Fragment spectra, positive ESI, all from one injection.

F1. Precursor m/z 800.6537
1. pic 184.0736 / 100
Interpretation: Likely formula C46H90NO7P ([M+H]+, ion C46H91NO7P+). Class: Glycerophospholipids. Estimated probability 0.88.
Peaks:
184.0736 C5H15NO4P+

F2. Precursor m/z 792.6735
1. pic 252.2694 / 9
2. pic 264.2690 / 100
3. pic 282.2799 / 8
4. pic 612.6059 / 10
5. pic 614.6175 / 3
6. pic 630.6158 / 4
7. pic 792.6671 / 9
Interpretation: Probably HexCer 42:2;O2, C48H91NO8, as [M+H-H2O]+. Estimated probability 0.82.
Peaks:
252.2694 C17H34N+
264.2690 C18H34N+
282.2799 C18H36NO+
792.6671 precursor

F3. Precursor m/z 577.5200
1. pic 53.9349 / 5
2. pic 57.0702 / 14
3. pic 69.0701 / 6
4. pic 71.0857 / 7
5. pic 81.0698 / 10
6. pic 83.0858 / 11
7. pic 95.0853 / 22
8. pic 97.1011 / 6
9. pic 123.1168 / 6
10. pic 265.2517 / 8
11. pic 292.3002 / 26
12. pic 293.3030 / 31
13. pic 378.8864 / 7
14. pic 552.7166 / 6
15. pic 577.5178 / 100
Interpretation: Ion formula C37H69O4+; adduct and structure open. Estimated probability 1.00.
Peaks:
57.0702 C4H9+
69.0701 C5H9+
71.0857 C5H11+
81.0698 C6H9+
83.0858 C6H11+
95.0853 C7H11+
97.1011 C7H13+
123.1168 C9H15+
265.2517 C18H33O+
577.5178 precursor

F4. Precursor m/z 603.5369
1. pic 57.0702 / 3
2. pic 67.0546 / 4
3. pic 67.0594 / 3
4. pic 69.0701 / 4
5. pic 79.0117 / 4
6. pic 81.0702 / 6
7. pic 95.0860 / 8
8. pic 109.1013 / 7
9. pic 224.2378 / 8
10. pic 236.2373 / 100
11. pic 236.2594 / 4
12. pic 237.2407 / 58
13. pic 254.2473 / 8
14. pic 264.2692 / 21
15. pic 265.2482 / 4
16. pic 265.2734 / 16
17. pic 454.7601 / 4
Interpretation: Ion formula C39H71O4+; adduct and structure open. A better scan would help confirm this. Some main peaks are unassigned, so the spectrum may be mixed.

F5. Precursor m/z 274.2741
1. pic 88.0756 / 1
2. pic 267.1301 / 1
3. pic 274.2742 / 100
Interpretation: Tentative composition C16H36NO2+. A better scan would help confirm this. Estimated probability 0.90.
Structure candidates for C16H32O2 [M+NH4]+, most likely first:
Palmitic acid, CCCCCCCCCCCCCCCC(=O)O: 30%
Ethyl myristate, CCCCCCCCCCCCCC(=O)OCC: 6%
Octyl octanoate, CCCCCCCCOC(=O)CCCCCCC: 3%
none of these: 61%
Peaks:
88.0756 C4H10NO+ loss of C12H26O
274.2742 precursor

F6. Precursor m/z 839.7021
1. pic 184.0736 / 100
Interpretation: Likely formula C49H95N2O6P ([M+H]+, ion C49H96N2O6P+). Class: Sphingolipids. Estimated probability 0.81.
Peaks:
184.0736 C5H15NO4P+

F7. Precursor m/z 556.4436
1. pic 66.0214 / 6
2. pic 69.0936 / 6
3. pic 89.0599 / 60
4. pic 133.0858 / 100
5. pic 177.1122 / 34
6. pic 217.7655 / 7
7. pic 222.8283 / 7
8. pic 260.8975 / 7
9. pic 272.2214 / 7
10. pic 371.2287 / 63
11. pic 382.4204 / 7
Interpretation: [M+NH4]+ of C28H58O9; probably Octaethylene glycol monododecyl ether, CCCCCCCCCCCCOCCOCCOCCOCCOCCOCCOCCOCCO or a near isomer. Estimated probability 0.74.
Structure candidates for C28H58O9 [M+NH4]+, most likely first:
Octaethylene glycol monododecyl ether, CCCCCCCCCCCCOCCOCCOCCOCCOCCOCCOCCOCCO: 74%
none of these: 26%
Peaks:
89.0599 C4H9O2+
133.0858 C6H13O3+
177.1122 C8H17O4+
272.2214 C15H30NO3+
371.2287 C16H35O9+ loss of C12H27N

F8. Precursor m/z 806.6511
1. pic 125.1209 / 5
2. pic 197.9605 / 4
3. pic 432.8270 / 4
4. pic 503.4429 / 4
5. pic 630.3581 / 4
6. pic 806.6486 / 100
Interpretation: Ion formula C46H89NNaO8+; adduct and structure open. This ion alone may not settle the call.

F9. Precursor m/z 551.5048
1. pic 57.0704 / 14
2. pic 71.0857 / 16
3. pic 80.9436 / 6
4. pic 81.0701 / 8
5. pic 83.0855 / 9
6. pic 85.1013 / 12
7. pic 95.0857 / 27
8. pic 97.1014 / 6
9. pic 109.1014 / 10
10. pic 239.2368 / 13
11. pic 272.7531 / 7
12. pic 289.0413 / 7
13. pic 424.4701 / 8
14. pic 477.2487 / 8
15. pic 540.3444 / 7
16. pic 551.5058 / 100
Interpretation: Tentative composition C35H67O4+.
Peaks:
57.0704 C4H9+
71.0857 C5H11+
81.0701 C6H9+
83.0855 C6H11+
85.1013 C6H13+
95.0857 C7H11+
97.1014 C7H13+
109.1014 C8H13+
239.2368 C16H31O+
551.5058 precursor

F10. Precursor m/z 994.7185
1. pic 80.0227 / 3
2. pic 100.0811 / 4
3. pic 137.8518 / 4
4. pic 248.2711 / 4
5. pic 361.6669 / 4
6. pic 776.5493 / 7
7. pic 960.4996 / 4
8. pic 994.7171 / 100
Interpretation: Ion formula C54H101NNaO13+; adduct and structure open. This ion alone may not settle the call.

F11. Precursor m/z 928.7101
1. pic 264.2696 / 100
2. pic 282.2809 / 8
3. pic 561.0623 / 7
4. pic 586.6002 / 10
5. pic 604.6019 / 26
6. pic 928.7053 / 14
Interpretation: Probably Hex2Cer 40:1;O2, C52H99NO13, as [M+H-H2O]+. Estimated probability 0.81.
Peaks:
264.2696 C18H34N+
604.6019 C40H78NO2+
928.7053 precursor

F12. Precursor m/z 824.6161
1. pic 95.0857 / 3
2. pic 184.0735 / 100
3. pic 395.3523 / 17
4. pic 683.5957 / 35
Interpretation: Tentative composition C47H87NO8P+. Estimated probability 0.84.
Peaks:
184.0735 C5H15NO4P+
395.3523 C25H47O3+
683.5957 C45H79O4+ loss of C2H8NO4P

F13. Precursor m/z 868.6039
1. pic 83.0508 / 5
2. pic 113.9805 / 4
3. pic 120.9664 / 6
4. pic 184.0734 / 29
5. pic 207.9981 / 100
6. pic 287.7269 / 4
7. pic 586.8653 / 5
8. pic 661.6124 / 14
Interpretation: Probably PS 40:1, C46H88NO10P, as [M+Na]+. Estimated probability 0.83.
Peaks:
113.9805 CHNNaO4+
207.9981 C3H8NNaO6P+

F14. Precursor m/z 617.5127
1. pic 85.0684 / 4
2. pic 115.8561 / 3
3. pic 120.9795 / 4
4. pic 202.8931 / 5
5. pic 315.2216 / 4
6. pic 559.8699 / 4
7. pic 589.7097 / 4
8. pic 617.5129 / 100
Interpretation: Reads as inorganic or metal-containing ion. Estimated probability 0.65.

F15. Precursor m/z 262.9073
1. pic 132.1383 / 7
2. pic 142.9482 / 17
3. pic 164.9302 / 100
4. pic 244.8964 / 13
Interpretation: Reads as inorganic or metal-containing ion. Estimated probability 0.80.

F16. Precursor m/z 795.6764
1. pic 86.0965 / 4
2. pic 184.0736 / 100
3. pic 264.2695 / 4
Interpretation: Tentative composition C47H92N2O5P+. This ion alone may not settle the call. Estimated probability 0.63.
Peaks:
184.0736 C5H15NO4P+
264.2695 C18H34N+

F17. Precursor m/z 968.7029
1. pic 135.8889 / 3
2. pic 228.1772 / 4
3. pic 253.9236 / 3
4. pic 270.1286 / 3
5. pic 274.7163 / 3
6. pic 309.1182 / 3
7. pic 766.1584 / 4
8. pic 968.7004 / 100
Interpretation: Ion formula C52H99NNaO13+; adduct and structure open. This ion alone may not settle the call.

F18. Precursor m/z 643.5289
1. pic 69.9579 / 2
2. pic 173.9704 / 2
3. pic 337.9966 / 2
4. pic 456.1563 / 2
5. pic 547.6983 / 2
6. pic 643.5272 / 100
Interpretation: Ion formula C39H72NaO5+; adduct and structure open. This ion alone may not settle the call.

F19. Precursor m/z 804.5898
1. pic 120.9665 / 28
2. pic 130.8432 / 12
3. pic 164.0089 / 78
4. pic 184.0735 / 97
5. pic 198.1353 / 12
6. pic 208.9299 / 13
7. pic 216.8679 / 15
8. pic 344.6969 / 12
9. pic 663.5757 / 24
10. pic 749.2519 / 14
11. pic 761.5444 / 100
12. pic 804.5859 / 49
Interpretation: Tentative composition C45H84NNaO7P+. This ion alone may not settle the call. Estimated probability 0.73.
Peaks:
164.0089 C2H8NNaO4P+
761.5444 C43H79NaO7P+ loss of C2H5N
804.5859 precursor

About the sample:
Sample origin: Homo sapiens
MS platform: Thermo Q Exactive Orbitrap
Study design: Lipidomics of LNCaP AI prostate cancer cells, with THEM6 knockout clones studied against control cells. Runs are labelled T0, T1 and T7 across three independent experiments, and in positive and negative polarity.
Sample metadata: extract: butanol-methanol (1:1); material: LNCaP AI cells; strain: LNCaP AI; method: positive polarity, reversed-phase C18; chromatography: Reversed phase; Acquity CSH C18 (100 x 2.1mm, 1.7um)
Title: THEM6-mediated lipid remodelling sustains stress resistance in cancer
